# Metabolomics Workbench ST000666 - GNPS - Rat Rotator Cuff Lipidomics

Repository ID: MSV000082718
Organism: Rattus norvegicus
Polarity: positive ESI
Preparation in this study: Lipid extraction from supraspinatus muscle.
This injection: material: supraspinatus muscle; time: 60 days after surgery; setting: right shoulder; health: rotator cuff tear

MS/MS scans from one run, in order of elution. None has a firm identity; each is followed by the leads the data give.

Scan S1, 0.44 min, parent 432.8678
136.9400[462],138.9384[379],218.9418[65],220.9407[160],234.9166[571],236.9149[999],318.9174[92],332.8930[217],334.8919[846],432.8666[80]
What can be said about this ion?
Likely inorganic or metal-containing ion.

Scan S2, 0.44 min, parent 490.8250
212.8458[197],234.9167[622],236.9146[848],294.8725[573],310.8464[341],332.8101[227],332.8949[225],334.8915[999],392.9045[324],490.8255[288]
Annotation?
Likely inorganic or metal-containing ion.

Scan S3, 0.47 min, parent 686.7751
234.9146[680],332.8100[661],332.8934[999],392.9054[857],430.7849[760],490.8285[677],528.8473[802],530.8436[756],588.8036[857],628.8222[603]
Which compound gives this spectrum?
Likely inorganic or metal-containing ion.

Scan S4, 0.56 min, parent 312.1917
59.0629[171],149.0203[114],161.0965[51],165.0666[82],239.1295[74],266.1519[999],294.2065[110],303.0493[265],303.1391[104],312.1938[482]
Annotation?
Candidate ion formulas, none certain: C15H26N3O4+, score 0.11. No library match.

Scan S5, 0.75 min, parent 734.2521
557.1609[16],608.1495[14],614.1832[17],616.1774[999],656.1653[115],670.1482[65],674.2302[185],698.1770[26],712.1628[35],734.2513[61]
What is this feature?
Losses from the precursor: C2H4O2 to 674.2302. Candidate ion formulas, none certain: C49H36NO6+, score 0.08. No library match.

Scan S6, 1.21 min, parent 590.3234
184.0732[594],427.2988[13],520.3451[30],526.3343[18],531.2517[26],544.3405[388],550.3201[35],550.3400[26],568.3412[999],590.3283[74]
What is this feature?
Ion formula probably C30H50NNaO7P+. A better scan would help confirm this. Much of the strong signal is not assigned to this ion.

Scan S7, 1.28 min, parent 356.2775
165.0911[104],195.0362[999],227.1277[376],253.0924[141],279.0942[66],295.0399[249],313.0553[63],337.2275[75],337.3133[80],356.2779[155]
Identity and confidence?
Ion formula probably C20H38NO4+. A better scan would help confirm this. Much of the strong signal is not assigned to this ion.

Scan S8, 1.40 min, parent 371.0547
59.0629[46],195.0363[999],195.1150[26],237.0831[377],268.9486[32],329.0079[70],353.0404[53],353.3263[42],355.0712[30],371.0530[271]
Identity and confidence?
Ion formula probably C22H11O6+. May be an in-source fragment. Much of the strong signal is not assigned to this ion.

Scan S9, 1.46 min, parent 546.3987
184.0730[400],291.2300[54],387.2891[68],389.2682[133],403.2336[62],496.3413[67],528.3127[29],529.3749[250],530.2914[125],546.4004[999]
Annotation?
Losses from the precursor: NH3 to 529.3749. No confident formula. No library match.

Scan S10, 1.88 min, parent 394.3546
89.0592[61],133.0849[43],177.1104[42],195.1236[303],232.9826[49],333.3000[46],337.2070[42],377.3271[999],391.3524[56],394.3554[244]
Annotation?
Likely formula C21H44O5 ([M+NH4]+, ion C21H48NO5+). A better scan would help confirm this.
Candidates for C21H44O5 [M+NH4]+, with the chance of each: 0.25 2-[2-[2-(2-tridecoxyethoxy)ethoxy]ethoxy]ethanol, CCCCCCCCCCCCCOCCOCCOCCOCCO; 0.06 2-[2-[2-[2-(11-methyldodecoxy)ethoxy]ethoxy]ethoxy]ethanol, CC(C)CCCCCCCCCCOCCOCCOCCOCCO; 0.69 none of these
Assigned peaks: 195.1236 C8H19O5+; 333.3000 C19H41O4+ loss of C2H7NO; 377.3271 C21H45O5+ loss of NH3; 394.3554 C21H48NO5+ precursor

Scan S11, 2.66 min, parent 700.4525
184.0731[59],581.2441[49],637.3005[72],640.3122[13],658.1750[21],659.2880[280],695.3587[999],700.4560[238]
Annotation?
Ion formula probably C35H68NNaO9P+. This ion alone may not settle the call. Much of the strong signal is not assigned to this ion.

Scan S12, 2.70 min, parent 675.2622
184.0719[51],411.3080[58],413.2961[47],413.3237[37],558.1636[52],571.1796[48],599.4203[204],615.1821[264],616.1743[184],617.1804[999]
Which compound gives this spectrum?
Ion formula probably C33H50KO8P2+. This ion alone may not settle the call.
Assigned peaks: 571.1796 C28H38KO6P2+; 617.1804 C29H40KO8P2+ loss of C4H10

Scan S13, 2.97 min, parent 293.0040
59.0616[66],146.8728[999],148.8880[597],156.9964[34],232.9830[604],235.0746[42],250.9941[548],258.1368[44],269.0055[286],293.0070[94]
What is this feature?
Losses from the precursor: C2H2O to 250.9941, C2H4O2 to 232.9830. No confident formula. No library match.

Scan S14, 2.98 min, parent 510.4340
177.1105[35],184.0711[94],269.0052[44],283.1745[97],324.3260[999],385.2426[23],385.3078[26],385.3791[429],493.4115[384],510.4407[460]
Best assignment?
Ion formula probably C27H60NO7+. A better scan would help confirm this.

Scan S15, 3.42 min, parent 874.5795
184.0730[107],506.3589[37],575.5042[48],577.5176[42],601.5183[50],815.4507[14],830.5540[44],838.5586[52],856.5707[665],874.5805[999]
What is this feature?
Ion formula probably C46H85NO12P+.
Candidates for C46H84NO12P [M+H]+, with the chance of each: 0.22 CCC=CCC(O)C=CC1OC(O)CC(O)C1CC=CCCCC(=O)OC(COC(=O)CCCCCCCCCCCCCCCCC)COP(=O)([O-])OCC[N+](C)(C)C; 0.10 CCCCCCCCCCCCCCCCCC(=O)OCC(COP(=O)([O-])OCC[N+](C)(C)C)OC(=O)CCCC=CCC1C2CC(OO2)C1C=CC(CCCCC)OO; 0.07 CCCCCCC=CCCCCCCCCCC(=O)OC(COC(=O)CCCCC(=O)CC1C(O)CC(O)C1C=CC(O)CCCCC)COP(=O)([O-])OCC[N+](C)(C)C; 0.03 CCCCCCC=CCCCCCCCCCC(=O)OC(COC(=O)CCCC=CCC1C(O)CC(O)OC1C=CC(O)CCCCC)COP(=O)([O-])OCC[N+](C)(C)C; 0.58 none of these
Assigned peaks: 184.0730 C5H15NO4P+; 506.3589 C26H53NO6P+; 575.5042 C37H67O4+; 577.5176 C37H69O4+; 601.5183 C39H69O4+; 830.5540 C44H81NO11P+ loss of C2H4O; 838.5586 C46H81NO10P+ loss of 2 H2O; 856.5707 C46H83NO11P+ loss of H2O; 874.5805 C46H85NO12P+ precursor
